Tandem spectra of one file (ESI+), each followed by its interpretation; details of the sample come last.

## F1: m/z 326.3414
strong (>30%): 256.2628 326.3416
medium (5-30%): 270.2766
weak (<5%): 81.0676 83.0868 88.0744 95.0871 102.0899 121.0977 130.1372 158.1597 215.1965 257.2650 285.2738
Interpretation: [M+H]+ of C21H43NO; a weak lead is amylamine-C16:0, CCCCCCCCCCCCCCCC(=O)NCCCCC or something close to it. A better scan would help confirm this. Observed at 7.5 min.
Peak formulas, by exact mass: 88.0744 C4H10NO+; 256.2628 C16H34NO+ loss of C5H10; 326.3416 C21H44NO+ (precursor)
Ranked candidates for C21H43NO [M+H]+: amylamine-C16:0, CCCCCCCCCCCCCCCC(=O)NCCCCC (0.04); N-(3-methylbutyl)hexadecanamide, CCCCCCCCCCCCCCCC(=O)NCCC(C)C (0.03); N-butylheptadecanamide, CCCCCCCCCCCCCCCCC(=O)NCCCC (0.03); something else (0.90)

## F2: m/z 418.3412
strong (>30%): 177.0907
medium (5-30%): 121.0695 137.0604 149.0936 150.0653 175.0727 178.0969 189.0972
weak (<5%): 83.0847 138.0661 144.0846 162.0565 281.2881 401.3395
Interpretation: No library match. Ranked ion formulas (unconfirmed): C25H44N3O2+, score 0.85. Top candidate: [M+H]+ of C25H43N3O2. Assuming C25H44N3O2+: fragment formulas: 177.0907 C11H13O2+, 150.0653 C7H8N3O+, 137.0604 C8H9O2+. Observed at 7.6 min.

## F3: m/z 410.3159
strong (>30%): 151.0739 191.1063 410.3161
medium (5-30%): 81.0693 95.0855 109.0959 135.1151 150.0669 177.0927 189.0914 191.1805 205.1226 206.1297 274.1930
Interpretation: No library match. No formula scored well. By mass alone: 95.0855 C7H11+, 81.0693 C6H9+. Observed at 7.9 min.

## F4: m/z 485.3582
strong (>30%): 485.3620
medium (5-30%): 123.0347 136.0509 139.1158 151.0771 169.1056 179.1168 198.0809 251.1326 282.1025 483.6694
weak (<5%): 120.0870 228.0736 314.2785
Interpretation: The ion is C29H50NaO4+. Another ion of the same compound would help confirm this. Observed at 8.0 min.

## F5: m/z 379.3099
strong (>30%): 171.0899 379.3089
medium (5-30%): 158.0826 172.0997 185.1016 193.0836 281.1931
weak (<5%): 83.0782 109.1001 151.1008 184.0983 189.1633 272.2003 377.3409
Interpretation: Ion formula probably C26H39N2+. Observed at 8.0 min.

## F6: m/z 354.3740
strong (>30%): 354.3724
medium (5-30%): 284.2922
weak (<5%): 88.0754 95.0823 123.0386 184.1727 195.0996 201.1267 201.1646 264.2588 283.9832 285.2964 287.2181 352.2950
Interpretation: [M+H]+ of C23H47NO; probably amylamine-C18:0, CCCCCCCCCCCCCCCCCC(=O)NCCCCC or a near isomer. Observed at 8.2 min.
Peak formulas, by exact mass: 88.0754 C4H10NO+; 284.2922 C18H38NO+ loss of C5H10; 354.3724 C23H48NO+ (precursor)

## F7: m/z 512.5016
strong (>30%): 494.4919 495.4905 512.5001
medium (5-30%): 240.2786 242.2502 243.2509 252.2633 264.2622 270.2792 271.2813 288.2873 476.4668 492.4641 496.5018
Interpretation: A weak lead: Cer 32:0;O2, C32H65NO3, [M+H]+. A better scan would help confirm this. Observed at 9.0 min.
Peak formulas, by exact mass: 270.2792 C17H36NO+; 288.2873 C17H38NO2+; 494.4919 C32H64NO2+ loss of H2O; 512.5001 C32H66NO3+ (precursor)

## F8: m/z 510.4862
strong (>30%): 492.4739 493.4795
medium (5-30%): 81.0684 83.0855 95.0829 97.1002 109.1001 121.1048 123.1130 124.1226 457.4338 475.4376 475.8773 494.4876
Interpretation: Ion C32H64NO3+, likely [M+H]+ of C32H63NO3; structure open. Observed at 9.0 min.
Peak formulas, by exact mass: 83.0855 C6H11+; 97.1002 C7H13+; 109.1001 C8H13+; 492.4739 C32H62NO2+ loss of H2O

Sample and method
Organism: Homo sapiens
Instrument: maXis
Method: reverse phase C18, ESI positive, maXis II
Material: feces
Extract: methanol-water (1:1)
Clinical group: healthy
Study: twin study
